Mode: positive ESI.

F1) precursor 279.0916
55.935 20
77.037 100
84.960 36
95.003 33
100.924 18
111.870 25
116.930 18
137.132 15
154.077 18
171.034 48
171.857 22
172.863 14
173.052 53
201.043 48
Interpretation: Ion formula C18H16OP+; adduct and structure open. A better scan would help confirm this. Some main peaks are unassigned, so the spectrum may be mixed. Eluted at 920 s.

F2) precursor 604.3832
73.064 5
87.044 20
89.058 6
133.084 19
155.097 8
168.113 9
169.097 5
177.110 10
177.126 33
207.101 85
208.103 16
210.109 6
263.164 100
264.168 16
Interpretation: Likely Cc1cc(CCC(=O)OCCOCCOCCOC(=O)CCc2cc(C)c(O)c(C(C)(C)C)c2)cc(C(C)(C)C)c1O (C34H50O8, [M+NH4]+). Likely class: Benzene and substituted derivatives. Estimated probability 0.71. Eluted at 884 s.
Assigned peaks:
  m/z 73.064 C4H9O+
  m/z 87.044 C4H7O2+
  m/z 207.101 C12H15O3+
  m/z 263.164 C16H23O3+ from *CCOC(=O)CCc1cc(C)c(O)c(C(C)(C)C)c1
Candidates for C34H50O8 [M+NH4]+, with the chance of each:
  0.71 Cc1cc(CCC(=O)OCCOCCOCCOC(=O)CCc2cc(C)c(O)c(C(C)(C)C)c2)cc(C(C)(C)C)c1O
  0.05 Cc1cc(O)c(C(C)(C)C)cc1CCC(=O)OCCOCCOCCOC(=O)CCc1cc(C(C)(C)C)c(O)cc1C
  0.24 something else

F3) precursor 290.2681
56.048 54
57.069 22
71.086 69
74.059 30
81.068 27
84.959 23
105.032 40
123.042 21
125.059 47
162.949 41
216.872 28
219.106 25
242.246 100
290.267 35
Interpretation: Ion formula C16H36NO3+; adduct and structure open. A better scan would help confirm this. Eluted at 901 s.

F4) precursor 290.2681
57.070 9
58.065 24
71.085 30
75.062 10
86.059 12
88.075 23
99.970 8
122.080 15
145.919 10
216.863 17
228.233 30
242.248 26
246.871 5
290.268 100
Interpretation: Ion C16H36NO3+, likely [M+H]+ of C16H35NO3; structure open. Estimated probability 0.75. Eluted at 880 s.
Assigned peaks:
  m/z 57.070 C4H9+
  m/z 58.065 C3H8N+
  m/z 71.085 C5H11+
  m/z 88.075 C4H10NO+
  m/z 228.233 C14H30NO+ (C2H6O2 lost)
  m/z 242.248 C15H32NO+ (CH4O2 lost)
  m/z 290.268 C16H36NO3+ precursor

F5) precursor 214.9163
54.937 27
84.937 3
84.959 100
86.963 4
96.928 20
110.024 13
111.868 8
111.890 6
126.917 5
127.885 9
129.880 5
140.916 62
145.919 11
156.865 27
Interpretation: Likely inorganic or metal-containing ion. Estimated probability 0.80. Eluted at 890 s.

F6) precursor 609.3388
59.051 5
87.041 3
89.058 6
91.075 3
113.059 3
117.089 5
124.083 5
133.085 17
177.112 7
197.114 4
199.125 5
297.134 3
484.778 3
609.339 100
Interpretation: Ion formula probably C34H50NaO8+. This ion alone may not settle the call. Eluted at 875 s.

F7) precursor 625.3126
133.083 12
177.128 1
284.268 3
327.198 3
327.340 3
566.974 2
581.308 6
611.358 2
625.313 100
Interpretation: Ion formula probably C34H50KO8+. This ion alone may not settle the call. Eluted at 822 s.

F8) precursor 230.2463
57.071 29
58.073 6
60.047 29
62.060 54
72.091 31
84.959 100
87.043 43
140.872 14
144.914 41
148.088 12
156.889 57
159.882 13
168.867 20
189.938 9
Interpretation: Ion formula probably C14H32NO+. May be an in-source fragment. Some main peaks are unassigned, so the spectrum may be mixed. Eluted at 908 s.

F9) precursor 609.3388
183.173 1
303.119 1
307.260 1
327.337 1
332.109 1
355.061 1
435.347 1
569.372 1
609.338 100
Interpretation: Ion formula probably C34H50NaO8+. A better scan would help confirm this. Eluted at 803 s.

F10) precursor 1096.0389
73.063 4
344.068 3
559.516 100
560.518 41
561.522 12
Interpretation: Ion formula C68H136N4NaO4+; adduct and structure open. This ion alone may not settle the call. Some main peaks are unassigned, so the spectrum may be mixed. Eluted at 770 s.

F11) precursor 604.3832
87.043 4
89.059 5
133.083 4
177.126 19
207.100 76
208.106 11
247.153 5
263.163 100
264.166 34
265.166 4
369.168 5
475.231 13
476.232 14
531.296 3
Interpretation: Ion formula C34H54NO8+; adduct and structure open. A better scan would help confirm this. Eluted at 776 s.

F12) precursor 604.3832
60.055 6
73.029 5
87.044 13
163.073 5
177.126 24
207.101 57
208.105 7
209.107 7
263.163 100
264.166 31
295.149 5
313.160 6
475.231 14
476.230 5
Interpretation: Likely Cc1cc(CCC(=O)OCCOCCOCCOC(=O)CCc2cc(C)c(O)c(C(C)(C)C)c2)cc(C(C)(C)C)c1O (C34H50O8, [M+NH4]+). Likely class: Benzene and substituted derivatives. Estimated probability 0.73. Eluted at 833 s.
Assigned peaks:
  m/z 73.029 C3H5O2+
  m/z 87.044 C4H7O2+
  m/z 207.101 C12H15O3+
  m/z 263.163 C16H23O3+ from *CCOC(=O)CCc1cc(C)c(O)c(C(C)(C)C)c1
  m/z 295.149 C23H19+
  m/z 475.231 C26H35O8+
Candidates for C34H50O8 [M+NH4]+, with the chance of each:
  0.73 Cc1cc(CCC(=O)OCCOCCOCCOC(=O)CCc2cc(C)c(O)c(C(C)(C)C)c2)cc(C(C)(C)C)c1O
  0.05 Cc1cc(O)c(C(C)(C)C)cc1CCC(=O)OCCOCCOCCOC(=O)CCc1cc(C(C)(C)C)c(O)cc1C
  0.22 something else

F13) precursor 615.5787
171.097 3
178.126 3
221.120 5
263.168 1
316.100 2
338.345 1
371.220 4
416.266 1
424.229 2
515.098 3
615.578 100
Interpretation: Ion formula C38H76N2NaO2+; adduct and structure open. This ion alone may not settle the call. Eluted at 833 s.

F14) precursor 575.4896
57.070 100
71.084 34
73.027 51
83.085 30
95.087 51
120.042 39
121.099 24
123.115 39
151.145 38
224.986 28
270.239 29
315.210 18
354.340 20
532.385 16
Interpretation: Fragments with one fitting formula: 83.085 C6H11+, 57.070 C4H9+. Eluted at 776 s.

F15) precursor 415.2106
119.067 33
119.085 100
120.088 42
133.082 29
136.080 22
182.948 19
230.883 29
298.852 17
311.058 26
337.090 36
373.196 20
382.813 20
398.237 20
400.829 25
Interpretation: Ion formula C24H31O6+; adduct and structure open. A better scan would help confirm this. Some main peaks are unassigned, so the spectrum may be mixed. Eluted at 928 s.

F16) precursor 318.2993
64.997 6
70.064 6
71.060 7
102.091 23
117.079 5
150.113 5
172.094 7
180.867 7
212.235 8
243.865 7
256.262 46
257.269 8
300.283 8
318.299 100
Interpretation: Ion formula probably C18H40NO3+. Likely class: Organonitrogen compounds. Estimated probability 0.87. Eluted at 896 s.
Assigned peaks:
  m/z 70.064 C4H8N+
  m/z 102.091 C5H12NO+
  m/z 150.113 C6H16NO3+
  m/z 256.262 C16H34NO+ (C2H6O2 lost)
  m/z 318.299 C18H40NO3+ precursor

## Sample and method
Organism or sample type: Tunicata
Instrument: 6545 Q-TOF LC/MS
Preparation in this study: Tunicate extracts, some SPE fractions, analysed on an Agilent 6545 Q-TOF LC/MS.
Material: tunicate
Method: Agilent 6545 Q-TOF LC/MS
Study: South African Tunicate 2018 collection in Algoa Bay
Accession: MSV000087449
